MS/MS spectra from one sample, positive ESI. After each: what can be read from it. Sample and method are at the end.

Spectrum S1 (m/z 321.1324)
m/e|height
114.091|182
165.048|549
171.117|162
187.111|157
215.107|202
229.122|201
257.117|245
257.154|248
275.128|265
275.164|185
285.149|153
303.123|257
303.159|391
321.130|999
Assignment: Losses from the precursor: H2O to 303.123, CH2O2 to 275.128, CH2O2 + H2O to 257.117. By mass alone: 171.117 C13H15+, 114.091 C6H12NO+. RT 235 s.

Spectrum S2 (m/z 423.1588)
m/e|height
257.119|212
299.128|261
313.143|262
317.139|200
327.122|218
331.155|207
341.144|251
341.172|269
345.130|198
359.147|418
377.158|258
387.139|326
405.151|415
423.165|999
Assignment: Probably not a sample metabolite as such: calcium adduct ion, CaC16H33NO7S+. A better scan would help confirm this. RT 236 s.

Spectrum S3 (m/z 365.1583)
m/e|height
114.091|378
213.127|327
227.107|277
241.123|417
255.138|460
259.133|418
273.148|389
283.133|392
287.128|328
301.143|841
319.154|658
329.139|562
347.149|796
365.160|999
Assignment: C19H25O7+; most likely C19H24O7 as [M+H]+. No structure assigned. RT 237 s.
Fragment ions: m/z 365.160 precursor | m/z 347.149 C19H23O6+ | m/z 329.139 C19H21O5+ | m/z 319.154 C18H23O5+ | m/z 301.143 C18H21O4+ | m/z 287.128 C17H19O4+ | m/z 283.133 C18H19O3+ | m/z 273.148 C17H21O3+ | m/z 259.133 C16H19O3+ | m/z 255.138 C17H19O2+ | m/z 241.123 C16H17O2+ | m/z 227.107 C15H15O2+ | m/z 213.127 C15H17O+

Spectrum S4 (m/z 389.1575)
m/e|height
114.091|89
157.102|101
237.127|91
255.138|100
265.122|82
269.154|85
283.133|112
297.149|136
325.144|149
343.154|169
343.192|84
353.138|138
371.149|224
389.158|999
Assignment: Tentative composition C21H25O7+. This ion alone may not settle the call. RT 240 s.
Fragment ions: m/z 389.158 precursor | m/z 371.149 C21H23O6+ | m/z 353.138 C21H21O5+ | m/z 343.154 C20H23O5+ | m/z 325.144 C20H21O4+ | m/z 297.149 C19H21O3+ | m/z 283.133 C18H19O3+ | m/z 269.154 C18H21O2+ | m/z 265.122 C18H17O2+ | m/z 255.138 C17H19O2+ | m/z 237.127 C17H17O+ | m/z 157.102 C12H13+

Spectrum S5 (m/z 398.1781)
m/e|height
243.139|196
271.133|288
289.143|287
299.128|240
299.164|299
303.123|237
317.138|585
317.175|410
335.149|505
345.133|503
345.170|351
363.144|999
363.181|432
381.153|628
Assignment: Losses from the precursor: NH3 to 381.153. RT 241 s.

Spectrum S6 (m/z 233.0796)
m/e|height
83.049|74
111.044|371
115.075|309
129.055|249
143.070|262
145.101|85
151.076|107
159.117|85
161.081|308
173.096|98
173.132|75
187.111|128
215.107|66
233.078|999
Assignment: Tentative composition C11H14NaO4+. RT 244 s.
Fragment ions: m/z 233.078 precursor | m/z 161.081 C7H13O4+ | m/z 151.076 C9H11O2+ | m/z 143.070 C7H11O3+ | m/z 129.055 C6H9O3+ | m/z 115.075 C6H11O2+ | m/z 111.044 C6H7O2+ | m/z 83.049 C5H7O+

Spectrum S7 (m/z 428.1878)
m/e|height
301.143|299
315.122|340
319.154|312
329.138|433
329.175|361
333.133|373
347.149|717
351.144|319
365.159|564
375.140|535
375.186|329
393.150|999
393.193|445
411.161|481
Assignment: Losses from the precursor: NH3 to 411.161, H2O + NH3 to 393.150. RT 245 s.

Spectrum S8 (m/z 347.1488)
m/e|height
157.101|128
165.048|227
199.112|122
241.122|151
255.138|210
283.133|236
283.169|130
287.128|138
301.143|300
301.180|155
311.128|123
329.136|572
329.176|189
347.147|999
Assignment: C19H23O6+; most likely C19H22O6 as [M+H]+. No structure assigned. RT 246 s.
Structure candidates for C19H22O6 [M+H]+, most likely first: Gibberellic acid, C=C1CC23CC1(O)CCC2C12C=CC(O)C(C)(C(=O)O1)C2C3C(=O)O 15% | Hallolactone A, CC(C)c1oc(=O)cc2c1CC1OC(=O)C3(C)C(O)C4OC4C2(C)C13 7% | CC(C)c1oc(=O)cc2c1C(O)C1OC(=O)C3(C)C4OC4CC2(C)C13 3% | none of these 75%
Fragment ions: m/z 347.147 precursor | m/z 311.128 C19H19O4+ | m/z 301.143 C18H21O4+ | m/z 287.128 C17H19O4+ | m/z 283.133 C18H19O3+ | m/z 255.138 C17H19O2+ | m/z 241.122 C16H17O2+ | m/z 199.112 C14H15O+ | m/z 157.101 C12H13+

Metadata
Source given for the study: environmental samples
MS platform: Q Exactive
Sample: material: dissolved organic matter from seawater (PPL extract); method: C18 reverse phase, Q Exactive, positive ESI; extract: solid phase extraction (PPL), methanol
Title: Lab ETNP 2017 and 2018
Tags: DOM, marine metabolomes
